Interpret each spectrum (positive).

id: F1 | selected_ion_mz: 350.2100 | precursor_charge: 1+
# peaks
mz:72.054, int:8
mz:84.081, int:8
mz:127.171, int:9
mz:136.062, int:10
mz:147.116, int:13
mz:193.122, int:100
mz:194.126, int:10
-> Small ions: 136.062 C5H6N5+, 84.081 C5H10N+. Tentative formulas, best first: C23H28NO2+ (45% of fragment height). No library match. RT 3.1 min.

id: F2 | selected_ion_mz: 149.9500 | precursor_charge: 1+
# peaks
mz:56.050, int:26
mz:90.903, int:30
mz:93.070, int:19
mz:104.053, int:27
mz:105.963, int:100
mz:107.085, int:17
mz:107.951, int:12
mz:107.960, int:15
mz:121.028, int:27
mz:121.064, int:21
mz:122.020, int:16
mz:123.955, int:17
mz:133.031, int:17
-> Formula: undetermined. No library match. RT 3.6 min.

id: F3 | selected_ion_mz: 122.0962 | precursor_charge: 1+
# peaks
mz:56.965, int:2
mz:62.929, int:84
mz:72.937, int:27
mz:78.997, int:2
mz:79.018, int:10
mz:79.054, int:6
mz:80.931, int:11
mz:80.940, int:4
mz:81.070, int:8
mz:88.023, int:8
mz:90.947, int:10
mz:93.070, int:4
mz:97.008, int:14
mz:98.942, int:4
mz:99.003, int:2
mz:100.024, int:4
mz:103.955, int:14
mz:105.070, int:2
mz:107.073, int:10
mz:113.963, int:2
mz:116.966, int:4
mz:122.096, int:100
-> Composition C8H12N+; not identified further. A better scan would help confirm this. RT 4.1 min.

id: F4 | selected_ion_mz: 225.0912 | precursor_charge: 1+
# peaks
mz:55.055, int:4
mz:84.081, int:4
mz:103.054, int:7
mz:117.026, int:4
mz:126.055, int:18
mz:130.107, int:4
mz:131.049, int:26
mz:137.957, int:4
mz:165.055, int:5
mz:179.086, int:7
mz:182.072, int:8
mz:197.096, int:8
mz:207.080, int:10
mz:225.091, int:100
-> Mass differences fit H2O to 207.080, CO to 197.096, CH2O2 to 179.086. Small ions: 103.054 C8H7+, 84.081 C5H10N+, 55.055 C4H7+. Possible markers: 84.081 (lysine or pipecolate immonium). Formula: undetermined. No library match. RT 2.5 min.

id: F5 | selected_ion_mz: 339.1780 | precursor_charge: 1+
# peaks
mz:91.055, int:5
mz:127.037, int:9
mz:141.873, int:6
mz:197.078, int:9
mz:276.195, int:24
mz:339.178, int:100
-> Best ion formula, uncertain: C16H28NaO6+. RT 3.8 min.

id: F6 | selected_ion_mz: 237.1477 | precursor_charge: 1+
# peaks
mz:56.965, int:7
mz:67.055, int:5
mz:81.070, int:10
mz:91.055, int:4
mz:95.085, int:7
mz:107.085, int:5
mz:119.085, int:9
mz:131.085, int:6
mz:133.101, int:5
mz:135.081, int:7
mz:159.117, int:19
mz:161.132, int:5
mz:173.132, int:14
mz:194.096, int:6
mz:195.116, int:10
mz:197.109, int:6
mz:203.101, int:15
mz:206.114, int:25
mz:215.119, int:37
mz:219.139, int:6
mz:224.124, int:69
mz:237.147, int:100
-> Mass differences fit CH2O2 + H2O to 173.132. Small ions: 173.132 C13H17+, 161.132 C12H17+, 159.117 C12H15+, 135.081 C9H11O+, 133.101 C10H13+, 131.085 C10H11+, 119.085 C9H11+, 107.085 C8H11+, 95.085 C7H11+, 91.055 C7H7+, 81.070 C6H9+, 67.055 C5H7+. Formula: undetermined. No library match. RT 4.5 min.

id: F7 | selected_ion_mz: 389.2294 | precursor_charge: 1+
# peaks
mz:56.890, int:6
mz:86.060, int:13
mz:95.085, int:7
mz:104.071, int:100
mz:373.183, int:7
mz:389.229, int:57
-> Best ion formula, uncertain: C21H34NaO5+. A better scan would help confirm this. Some main peaks are unassigned, so the spectrum may be mixed. RT 3.8 min.

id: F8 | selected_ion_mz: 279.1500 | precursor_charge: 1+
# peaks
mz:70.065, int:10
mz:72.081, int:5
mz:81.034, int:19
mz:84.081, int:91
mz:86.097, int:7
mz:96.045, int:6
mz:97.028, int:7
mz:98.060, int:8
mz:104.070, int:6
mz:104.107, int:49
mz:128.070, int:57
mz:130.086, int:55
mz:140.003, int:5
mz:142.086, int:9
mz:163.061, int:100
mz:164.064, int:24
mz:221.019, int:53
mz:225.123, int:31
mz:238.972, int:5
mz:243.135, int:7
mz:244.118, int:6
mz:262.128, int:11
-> Small ions: 142.086 C7H12NO2+, 130.086 C6H12NO2+, 128.070 C6H10NO2+, 104.107 C5H14NO+, 104.070 C4H10NO2+, 98.060 C5H8NO+, 96.045 C5H6NO+, 86.097 C5H12N+, 84.081 C5H10N+, 81.034 C5H5O+, 72.081 C4H10N+, 70.065 C4H8N+. Possible markers: 104.107 (choline), 84.081 (lysine or pipecolate immonium). Formula: undetermined. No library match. RT 0.3 min.

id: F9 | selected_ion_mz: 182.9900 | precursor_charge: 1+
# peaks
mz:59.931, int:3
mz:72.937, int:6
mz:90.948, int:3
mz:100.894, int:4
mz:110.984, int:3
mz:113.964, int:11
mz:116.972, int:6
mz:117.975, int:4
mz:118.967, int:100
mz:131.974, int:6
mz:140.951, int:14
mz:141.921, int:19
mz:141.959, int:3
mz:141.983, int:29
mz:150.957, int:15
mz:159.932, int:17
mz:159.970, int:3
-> Likely inorganic or metal-containing ion. RT 6.6 min.

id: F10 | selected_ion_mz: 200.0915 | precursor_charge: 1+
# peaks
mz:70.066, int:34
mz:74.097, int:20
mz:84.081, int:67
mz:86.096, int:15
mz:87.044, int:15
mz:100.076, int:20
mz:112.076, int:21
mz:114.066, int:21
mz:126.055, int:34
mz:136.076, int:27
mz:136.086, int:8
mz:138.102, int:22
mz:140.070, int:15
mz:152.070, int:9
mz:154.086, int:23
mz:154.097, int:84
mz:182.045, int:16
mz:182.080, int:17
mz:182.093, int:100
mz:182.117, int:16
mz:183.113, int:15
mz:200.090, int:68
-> Composition C9H14NO4+; not identified further. Another ion of the same compound would help confirm this. RT 0.3 min.

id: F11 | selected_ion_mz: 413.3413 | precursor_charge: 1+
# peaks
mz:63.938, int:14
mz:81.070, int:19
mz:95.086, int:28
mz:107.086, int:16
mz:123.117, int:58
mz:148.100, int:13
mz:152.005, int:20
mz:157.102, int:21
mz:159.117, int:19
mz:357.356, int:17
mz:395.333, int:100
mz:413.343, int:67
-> Likely formula C28H44O2 ([M+H]+, ion C28H45O2+). RT 5.5 min.

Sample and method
Source: Rattus norvegicus
MS platform: Q Exactive
Preparation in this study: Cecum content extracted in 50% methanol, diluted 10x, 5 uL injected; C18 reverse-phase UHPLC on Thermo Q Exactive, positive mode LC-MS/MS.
Material: cecum
Method: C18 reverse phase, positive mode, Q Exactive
Extract: 50% MeOH
Setting: site MI
Project: CMI - SEED - Cecum Metabolomics
Tags: rat, cecum, SEED, CMI
Repository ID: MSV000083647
